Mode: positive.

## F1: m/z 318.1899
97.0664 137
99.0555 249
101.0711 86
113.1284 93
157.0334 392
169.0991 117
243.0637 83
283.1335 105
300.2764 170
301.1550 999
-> The ion is C15H28NO6+. This scan alone may not settle the call. Some main peaks are unassigned, so the spectrum may be mixed. Eluted at 10.2 min.

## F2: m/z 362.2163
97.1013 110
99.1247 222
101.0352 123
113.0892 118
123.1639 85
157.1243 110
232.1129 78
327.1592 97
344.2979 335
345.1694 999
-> The ion is C17H32NO7+. This scan alone may not settle the call. Eluted at 10.2 min.

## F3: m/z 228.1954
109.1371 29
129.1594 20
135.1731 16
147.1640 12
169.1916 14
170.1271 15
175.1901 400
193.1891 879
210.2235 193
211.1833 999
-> Best ion formula, uncertain: C13H26NO2+. This scan alone may not settle the call. Some main peaks are unassigned, so the spectrum may be mixed. Eluted at 10.4 min.

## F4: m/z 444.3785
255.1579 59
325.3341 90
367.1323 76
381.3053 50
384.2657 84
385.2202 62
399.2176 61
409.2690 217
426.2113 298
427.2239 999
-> Reads as siloxane background ion. This scan alone may not settle the call. Eluted at 10.5 min.

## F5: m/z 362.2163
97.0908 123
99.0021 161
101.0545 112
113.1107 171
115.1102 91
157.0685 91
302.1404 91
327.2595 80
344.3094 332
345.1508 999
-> The ion is C17H32NO7+. This scan alone may not settle the call. Eluted at 10.9 min.

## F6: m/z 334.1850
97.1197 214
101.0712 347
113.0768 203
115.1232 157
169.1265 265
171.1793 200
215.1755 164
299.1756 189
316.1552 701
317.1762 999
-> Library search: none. No formula scored well. Low-mass fragments fit 115.1232 C6H15N2+, 101.0712 C4H9N2O+. Eluted at 11.0 min.

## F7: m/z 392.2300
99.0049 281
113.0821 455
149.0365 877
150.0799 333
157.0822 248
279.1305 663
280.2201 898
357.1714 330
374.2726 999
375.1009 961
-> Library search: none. No formula scored well. Low-mass fragments fit 113.0821 C4H9N4+. Eluted at 11.2 min.

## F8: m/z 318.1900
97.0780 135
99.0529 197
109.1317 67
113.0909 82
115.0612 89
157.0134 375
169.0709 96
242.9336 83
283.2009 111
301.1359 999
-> The ion is C15H28NO6+. This scan alone may not settle the call. Some main peaks are unassigned, so the spectrum may be mixed. Eluted at 11.3 min.

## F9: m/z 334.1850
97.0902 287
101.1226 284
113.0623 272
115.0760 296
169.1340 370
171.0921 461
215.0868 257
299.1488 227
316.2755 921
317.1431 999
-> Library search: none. No formula scored well. Precursor loses H2O + NH3 to 299.1488. Eluted at 11.4 min.

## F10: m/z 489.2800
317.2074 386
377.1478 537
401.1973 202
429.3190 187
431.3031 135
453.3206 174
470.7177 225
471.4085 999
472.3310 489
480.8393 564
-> Best ion formula, uncertain: C26H42NaO7+. This scan alone may not settle the call. Eluted at 11.5 min.

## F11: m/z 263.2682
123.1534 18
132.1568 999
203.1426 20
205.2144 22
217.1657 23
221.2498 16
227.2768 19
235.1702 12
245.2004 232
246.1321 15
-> Best ion formula, uncertain: C14H35N2O2+. This scan alone may not settle the call. Some main peaks are unassigned, so the spectrum may be mixed. Eluted at 11.7 min.

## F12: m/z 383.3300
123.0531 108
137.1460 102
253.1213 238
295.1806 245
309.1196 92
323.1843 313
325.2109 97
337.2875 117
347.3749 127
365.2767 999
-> Best ion formula, uncertain: C27H43O+. Another ion of the same compound would help confirm this. Eluted at 11.8 min.

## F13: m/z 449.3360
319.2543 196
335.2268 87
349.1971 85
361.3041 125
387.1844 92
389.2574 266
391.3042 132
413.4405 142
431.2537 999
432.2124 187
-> Best ion formula, uncertain: C26H45N2O4+. This scan alone may not settle the call. Eluted at 11.8 min.

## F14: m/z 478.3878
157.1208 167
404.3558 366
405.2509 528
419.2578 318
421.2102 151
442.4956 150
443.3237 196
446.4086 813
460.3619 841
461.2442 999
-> Best ion formula, uncertain: C29H52NO4+. Some main peaks are unassigned, so the spectrum may be mixed. Eluted at 11.8 min.

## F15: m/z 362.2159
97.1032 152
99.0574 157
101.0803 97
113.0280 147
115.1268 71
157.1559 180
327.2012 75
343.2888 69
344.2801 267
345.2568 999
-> The ion is C17H32NO7+. This scan alone may not settle the call. Eluted at 12.0 min.

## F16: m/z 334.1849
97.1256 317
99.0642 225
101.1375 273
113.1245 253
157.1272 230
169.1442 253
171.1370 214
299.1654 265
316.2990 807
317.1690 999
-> The ion is C15H28NO7+. This scan alone may not settle the call. Eluted at 12.1 min.

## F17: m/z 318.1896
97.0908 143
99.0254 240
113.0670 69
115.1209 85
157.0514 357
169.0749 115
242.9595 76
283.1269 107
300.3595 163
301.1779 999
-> The ion is C15H28NO6+. This scan alone may not settle the call. Some main peaks are unassigned, so the spectrum may be mixed. Eluted at 12.1 min.

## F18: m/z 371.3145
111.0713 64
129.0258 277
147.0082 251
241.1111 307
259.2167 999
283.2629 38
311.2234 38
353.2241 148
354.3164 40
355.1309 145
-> The ion is C22H43O4+. This scan alone may not settle the call. Some main peaks are unassigned, so the spectrum may be mixed. Eluted at 12.1 min.

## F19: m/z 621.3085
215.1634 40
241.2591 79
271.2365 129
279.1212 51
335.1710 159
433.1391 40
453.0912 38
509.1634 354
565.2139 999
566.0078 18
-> The ion is C33H51O7P2+. This scan alone may not settle the call. Some main peaks are unassigned, so the spectrum may be mixed. Eluted at 12.2 min.

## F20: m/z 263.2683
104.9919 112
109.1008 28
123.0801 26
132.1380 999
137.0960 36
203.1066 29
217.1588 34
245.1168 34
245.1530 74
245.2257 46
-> Best ion formula, uncertain: C14H35N2O2+. Eluted at 12.7 min.
Fragment ions: 132.1380 C7H18NO+ loss of C7H17NO

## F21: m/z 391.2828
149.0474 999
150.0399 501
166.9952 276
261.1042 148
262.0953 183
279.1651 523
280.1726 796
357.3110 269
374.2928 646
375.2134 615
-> Best ion formula, uncertain: C24H39O4+. Some main peaks are unassigned, so the spectrum may be mixed. Eluted at 12.8 min.

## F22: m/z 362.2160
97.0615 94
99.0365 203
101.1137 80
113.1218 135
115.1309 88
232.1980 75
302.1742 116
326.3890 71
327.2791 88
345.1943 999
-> The ion is C17H32NO7+. This scan alone may not settle the call. Eluted at 12.9 min.

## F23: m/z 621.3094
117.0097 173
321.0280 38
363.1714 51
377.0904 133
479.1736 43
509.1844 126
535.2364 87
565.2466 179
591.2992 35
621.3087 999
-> Ion C33H51O7P2+, likely [M+H]+ of C33H50O7P2; structure open. This scan alone may not settle the call. Eluted at 13.1 min.
Structure candidates for C33H50O7P2 [M+H]+, most likely first: CC(C)(C)c1ccc(OP2OCC3(CO2)COP(=O)(Oc2ccc(C(C)(C)C)cc2C(C)(C)C)OC3)c(C(C)(C)C)c1: 29%; CC(C)(C)c1ccc(OP2(=O)OCC3(CO2)COP(=O)(c2ccc(C(C)(C)C)cc2C(C)(C)C)OC3)c(C(C)(C)C)c1 (in silico): 3%; something else: 68%
Fragment ions: 321.0280 C11H15O7P2+; 363.1714 C20H28O4P+; 377.0904 C15H23O7P2+; 479.1736 C24H33O6P2+ loss of C9H18O; 509.1844 C25H35O7P2+ loss of C8H16; 535.2364 C28H41O6P2+ loss of C5H10O; 565.2466 C29H43O7P2+ loss of C4H8; 591.2992 C32H49O6P2+ loss of CH2O; 621.3087 C33H51O7P2+ (precursor)

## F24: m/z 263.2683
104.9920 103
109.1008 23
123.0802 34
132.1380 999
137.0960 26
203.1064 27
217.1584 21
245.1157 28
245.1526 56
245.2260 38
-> Best ion formula, uncertain: C14H35N2O2+. Eluted at 13.3 min.
Fragment ions: 132.1380 C7H18NO+ loss of C7H17NO

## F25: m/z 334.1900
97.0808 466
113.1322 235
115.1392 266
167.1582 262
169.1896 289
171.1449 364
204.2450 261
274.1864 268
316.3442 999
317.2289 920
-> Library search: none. No formula scored well. Low-mass fragments fit 113.1322 C8H17+. Eluted at 13.4 min.

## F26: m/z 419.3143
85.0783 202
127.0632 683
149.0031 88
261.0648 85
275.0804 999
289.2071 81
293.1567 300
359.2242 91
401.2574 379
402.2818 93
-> The ion is C26H43O4+. This scan alone may not settle the call. Some main peaks are unassigned, so the spectrum may be mixed. Eluted at 13.5 min.

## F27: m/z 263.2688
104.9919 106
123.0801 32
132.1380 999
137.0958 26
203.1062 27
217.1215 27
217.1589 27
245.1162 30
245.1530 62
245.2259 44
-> Best ion formula, uncertain: C14H35N2O2+. Eluted at 13.7 min.
Fragment ions: 132.1380 C7H18NO+ loss of C7H17NO

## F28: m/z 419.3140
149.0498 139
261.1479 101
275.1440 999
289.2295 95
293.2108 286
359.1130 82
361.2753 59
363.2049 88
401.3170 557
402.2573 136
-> Best ion formula, uncertain: C26H43O4+. Some main peaks are unassigned, so the spectrum may be mixed. Eluted at 13.8 min.

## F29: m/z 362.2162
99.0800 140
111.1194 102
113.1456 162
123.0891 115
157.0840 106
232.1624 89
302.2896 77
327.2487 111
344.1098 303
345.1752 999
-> The ion is C17H32NO7+. This scan alone may not settle the call. Eluted at 13.9 min.

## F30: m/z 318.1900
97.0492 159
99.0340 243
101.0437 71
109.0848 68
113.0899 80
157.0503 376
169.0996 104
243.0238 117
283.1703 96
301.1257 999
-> The ion is C15H28NO6+. This scan alone may not settle the call. Some main peaks are unassigned, so the spectrum may be mixed. Eluted at 14.0 min.

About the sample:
Instrument: LTQ Velos ETD
Study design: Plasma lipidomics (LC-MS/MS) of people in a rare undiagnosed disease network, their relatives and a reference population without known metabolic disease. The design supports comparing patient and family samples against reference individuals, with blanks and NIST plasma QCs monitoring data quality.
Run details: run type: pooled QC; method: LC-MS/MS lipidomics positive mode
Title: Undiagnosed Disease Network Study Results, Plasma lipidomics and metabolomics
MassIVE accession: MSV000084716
